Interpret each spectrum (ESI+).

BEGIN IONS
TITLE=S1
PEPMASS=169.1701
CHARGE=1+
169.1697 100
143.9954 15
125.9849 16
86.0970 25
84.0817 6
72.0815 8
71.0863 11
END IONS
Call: Tentative composition C10H21N2+. (p = 0.80). tR 4.8 min.
Peak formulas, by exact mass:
  71.0863: C5H11+
  72.0815: C4H10N+
  84.0817: C5H10N+
  86.0970: C5H12N+
  169.1697: C10H21N2+ (precursor)
Candidates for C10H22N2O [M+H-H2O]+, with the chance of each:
  putrescine-C6:0, CCCCCC(=O)NCCCCN (in silico): 7%
  N-(4-aminobutyl)-2,3-dimethylbutanamide, CC(C)C(C)C(=O)NCCCCN: 7%
  CCCCNCCCCNC(C)=O: 5%
  not listed: 81%

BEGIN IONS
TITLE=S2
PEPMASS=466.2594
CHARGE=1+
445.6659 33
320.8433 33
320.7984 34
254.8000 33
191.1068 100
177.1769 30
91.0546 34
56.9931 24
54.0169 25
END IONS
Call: Tentative composition C28H36NO5+. Much of the strong signal is not assigned to this ion. tR 4.8 min.

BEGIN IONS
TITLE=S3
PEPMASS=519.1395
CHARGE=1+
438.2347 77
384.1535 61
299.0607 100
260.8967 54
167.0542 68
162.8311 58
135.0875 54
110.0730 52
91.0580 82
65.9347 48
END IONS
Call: Likely siloxane background ion. This scan alone may not settle the call. (p = 0.93). tR 4.8 min.

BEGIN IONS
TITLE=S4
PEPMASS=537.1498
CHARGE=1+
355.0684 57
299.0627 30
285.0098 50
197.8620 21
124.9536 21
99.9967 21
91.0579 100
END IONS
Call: Likely siloxane background ion. (p = 0.95). tR 4.8 min.

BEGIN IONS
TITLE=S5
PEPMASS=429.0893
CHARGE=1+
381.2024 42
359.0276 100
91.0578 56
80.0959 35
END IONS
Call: Likely siloxane background ion. This scan alone may not settle the call. (p = 0.93). tR 4.8 min.

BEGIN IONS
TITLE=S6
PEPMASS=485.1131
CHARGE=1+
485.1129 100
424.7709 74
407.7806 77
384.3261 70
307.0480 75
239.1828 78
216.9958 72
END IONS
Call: Tentative composition C23H21F3N2NaO3S+. This ion alone may not settle the call. Much of the strong signal is not assigned to this ion. tR 4.8 min.

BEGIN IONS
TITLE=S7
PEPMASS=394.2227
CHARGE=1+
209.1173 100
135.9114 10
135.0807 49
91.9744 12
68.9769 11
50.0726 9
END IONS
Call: Likely Bisphenol A bis(2,3-dihydroxypropyl) ether, CC(C)(c1ccc(OCC(O)CO)cc1)c1ccc(OCC(O)CO)cc1 (C21H28O6, [M+NH4]+). (p = 0.84). tR 4.9 min.
Peak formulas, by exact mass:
  135.0807: C9H11O+
  209.1173: C12H17O3+ from *C(C)(C)c1ccc(OCC(O)CO)cc1
Candidates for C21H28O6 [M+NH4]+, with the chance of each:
  Bisphenol A bis(2,3-dihydroxypropyl) ether, CC(C)(c1ccc(OCC(O)CO)cc1)c1ccc(OCC(O)CO)cc1: 84%
  not listed: 16%

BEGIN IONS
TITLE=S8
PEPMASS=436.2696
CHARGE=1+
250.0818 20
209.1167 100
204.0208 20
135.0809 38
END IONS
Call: The ion is C24H38NO6+. This scan alone may not settle the call. tR 4.9 min.

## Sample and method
Species: Homo sapiens
Acquired on: Thermo Scientific Q Exactive Orbitrap
Study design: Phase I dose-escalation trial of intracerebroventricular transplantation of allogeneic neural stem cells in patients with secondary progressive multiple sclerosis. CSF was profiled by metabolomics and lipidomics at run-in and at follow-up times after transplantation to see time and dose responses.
Time: run-in end (before transplantation)
Clinical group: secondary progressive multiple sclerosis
Method: lipidomics positive mode
Material: cerebrospinal fluid
Treatment: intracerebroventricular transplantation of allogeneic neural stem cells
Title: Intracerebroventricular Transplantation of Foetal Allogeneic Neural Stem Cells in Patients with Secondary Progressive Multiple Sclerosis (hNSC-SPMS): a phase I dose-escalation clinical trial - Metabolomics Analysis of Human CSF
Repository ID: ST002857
